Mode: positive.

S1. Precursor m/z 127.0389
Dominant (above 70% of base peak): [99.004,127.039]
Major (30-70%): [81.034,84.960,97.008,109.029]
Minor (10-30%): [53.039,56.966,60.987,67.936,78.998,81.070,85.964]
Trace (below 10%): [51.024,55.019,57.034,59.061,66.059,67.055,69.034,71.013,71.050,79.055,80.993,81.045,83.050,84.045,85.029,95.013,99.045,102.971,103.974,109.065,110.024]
Ion formula C6H7O3+; adduct and structure open. Much of the strong signal is not assigned to this ion. Retention time: 3.5 min.

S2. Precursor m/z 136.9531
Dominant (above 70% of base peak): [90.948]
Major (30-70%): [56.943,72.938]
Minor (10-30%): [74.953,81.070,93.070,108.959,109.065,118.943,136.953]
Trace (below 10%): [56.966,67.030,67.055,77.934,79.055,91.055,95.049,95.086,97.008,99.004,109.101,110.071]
Likely iron adduct ion: FeCH5O4+. (p = 0.97). Retention time: 3.6 min.

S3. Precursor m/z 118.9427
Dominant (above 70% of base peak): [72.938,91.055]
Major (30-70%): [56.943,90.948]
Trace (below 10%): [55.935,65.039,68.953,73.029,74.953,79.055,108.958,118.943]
Likely iron adduct ion: FeCH3O3+. (p = 0.97). Retention time: 3.6 min.

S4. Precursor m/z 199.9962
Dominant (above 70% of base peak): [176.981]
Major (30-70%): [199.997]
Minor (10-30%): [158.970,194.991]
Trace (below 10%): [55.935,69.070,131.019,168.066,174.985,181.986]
Likely inorganic or metal-containing ion. (p = 0.80). Retention time: 3.6 min.

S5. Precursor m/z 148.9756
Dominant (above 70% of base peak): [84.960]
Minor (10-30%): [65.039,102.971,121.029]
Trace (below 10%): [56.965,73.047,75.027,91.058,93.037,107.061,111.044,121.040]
Losses from the precursor: CH2O2 to 102.971, CH2O2 + H2O to 84.960. Retention time: 3.6 min.

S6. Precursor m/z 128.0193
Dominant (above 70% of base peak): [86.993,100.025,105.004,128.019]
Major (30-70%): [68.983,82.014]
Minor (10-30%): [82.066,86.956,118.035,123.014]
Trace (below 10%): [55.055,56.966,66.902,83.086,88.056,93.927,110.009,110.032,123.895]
Likely magnesium adduct ion: MgC3H6NO3+. (p = 0.87). Retention time: 3.6 min.

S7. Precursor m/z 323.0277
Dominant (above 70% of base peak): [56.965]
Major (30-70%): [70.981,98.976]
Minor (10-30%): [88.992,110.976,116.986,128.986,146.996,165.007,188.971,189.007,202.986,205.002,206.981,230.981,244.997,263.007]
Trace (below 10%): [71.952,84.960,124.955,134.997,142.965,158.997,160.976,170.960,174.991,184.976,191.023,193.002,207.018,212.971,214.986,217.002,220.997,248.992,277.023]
Likely calcium adduct ion: CaC9H15O10+. (p = 0.89). Retention time: 3.6 min.

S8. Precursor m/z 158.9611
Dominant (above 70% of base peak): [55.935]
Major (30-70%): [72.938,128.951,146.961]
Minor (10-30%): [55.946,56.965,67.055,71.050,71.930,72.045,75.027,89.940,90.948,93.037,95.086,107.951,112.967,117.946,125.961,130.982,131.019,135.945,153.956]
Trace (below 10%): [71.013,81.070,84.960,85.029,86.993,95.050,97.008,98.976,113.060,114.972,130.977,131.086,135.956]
Likely inorganic or metal-containing ion. (p = 0.80). Retention time: 3.6 min.

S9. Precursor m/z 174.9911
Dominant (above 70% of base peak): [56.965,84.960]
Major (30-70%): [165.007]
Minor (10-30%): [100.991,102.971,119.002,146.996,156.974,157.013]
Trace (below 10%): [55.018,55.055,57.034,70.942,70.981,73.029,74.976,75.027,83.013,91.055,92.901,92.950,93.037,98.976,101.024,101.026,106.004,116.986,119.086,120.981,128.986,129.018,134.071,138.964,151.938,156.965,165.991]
Likely calcium adduct ion: CaC4H7O5+. (p = 0.93). Retention time: 3.6 min.

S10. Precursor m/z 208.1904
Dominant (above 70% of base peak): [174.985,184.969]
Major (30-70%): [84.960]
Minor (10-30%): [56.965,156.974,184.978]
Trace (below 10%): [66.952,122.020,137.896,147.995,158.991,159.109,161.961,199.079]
Likely inorganic or metal-containing ion. This scan alone may not settle the call. (p = 0.78). Retention time: 3.6 min.

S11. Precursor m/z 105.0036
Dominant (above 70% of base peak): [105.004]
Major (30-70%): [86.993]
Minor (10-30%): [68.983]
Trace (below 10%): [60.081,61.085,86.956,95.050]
Losses from the precursor: H2O to 86.993, 2 H2O to 68.983. Retention time: 3.6 min.

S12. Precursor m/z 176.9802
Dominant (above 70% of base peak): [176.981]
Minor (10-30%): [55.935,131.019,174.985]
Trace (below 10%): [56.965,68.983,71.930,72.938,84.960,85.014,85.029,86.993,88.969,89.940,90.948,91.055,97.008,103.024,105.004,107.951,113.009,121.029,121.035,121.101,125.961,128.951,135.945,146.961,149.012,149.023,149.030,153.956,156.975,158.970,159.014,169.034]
Likely inorganic or metal-containing ion. (p = 0.80). Retention time: 3.6 min.

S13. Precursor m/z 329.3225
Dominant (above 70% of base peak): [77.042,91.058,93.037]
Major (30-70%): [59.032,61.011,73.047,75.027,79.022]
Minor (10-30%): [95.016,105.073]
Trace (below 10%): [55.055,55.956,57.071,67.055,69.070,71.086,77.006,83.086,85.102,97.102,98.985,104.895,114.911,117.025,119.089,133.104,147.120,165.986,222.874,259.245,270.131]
Small ions: 97.102 C7H13+, 83.086 C6H11+, 69.070 C5H9+, 67.055 C5H7+, 57.071 C4H9+, 55.055 C4H7+. Retention time: 3.6 min.

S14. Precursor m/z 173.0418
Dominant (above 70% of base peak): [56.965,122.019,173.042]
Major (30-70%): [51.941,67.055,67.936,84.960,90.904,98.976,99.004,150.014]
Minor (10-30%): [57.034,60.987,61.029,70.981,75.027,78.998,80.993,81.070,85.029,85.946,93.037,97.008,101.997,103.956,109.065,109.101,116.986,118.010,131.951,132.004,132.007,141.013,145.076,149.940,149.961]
Small ions: 61.029 C2H5O2+, 57.034 C3H5O+. Retention time: 3.7 min.

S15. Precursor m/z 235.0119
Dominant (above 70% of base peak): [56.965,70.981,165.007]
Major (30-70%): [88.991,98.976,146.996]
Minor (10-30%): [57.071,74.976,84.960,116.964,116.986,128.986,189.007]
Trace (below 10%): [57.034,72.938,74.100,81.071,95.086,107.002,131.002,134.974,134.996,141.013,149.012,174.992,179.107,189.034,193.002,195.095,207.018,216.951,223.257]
Likely calcium adduct ion: CaC6H11O7+. (p = 0.71). Retention time: 3.7 min.

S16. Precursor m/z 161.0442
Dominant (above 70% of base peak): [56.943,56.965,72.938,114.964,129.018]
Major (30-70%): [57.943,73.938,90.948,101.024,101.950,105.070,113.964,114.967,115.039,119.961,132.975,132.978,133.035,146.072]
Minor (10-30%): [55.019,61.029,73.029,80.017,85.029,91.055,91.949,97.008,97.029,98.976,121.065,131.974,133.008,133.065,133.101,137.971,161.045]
C6H9O5+; most likely C6H8O5 as [M+H]+. No structure assigned. Much of the strong signal is not assigned to this ion. Retention time: 3.7 min.

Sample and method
Sample origin: Arabidopsis thaliana
MS platform: Q Exactive
Preparation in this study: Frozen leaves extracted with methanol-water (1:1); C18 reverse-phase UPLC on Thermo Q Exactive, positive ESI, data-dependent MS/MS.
Run details: material: leaves; extract: methanol-water (1:1); setting: far-red enriched light; method: C18 reverse phase, positive ESI, Q Exactive; genotype: sulfotransferase 2a mutant; treatment: wounding; time: 3 h after wounding
Title: Athaliana WT mutant 0-6h positive mode
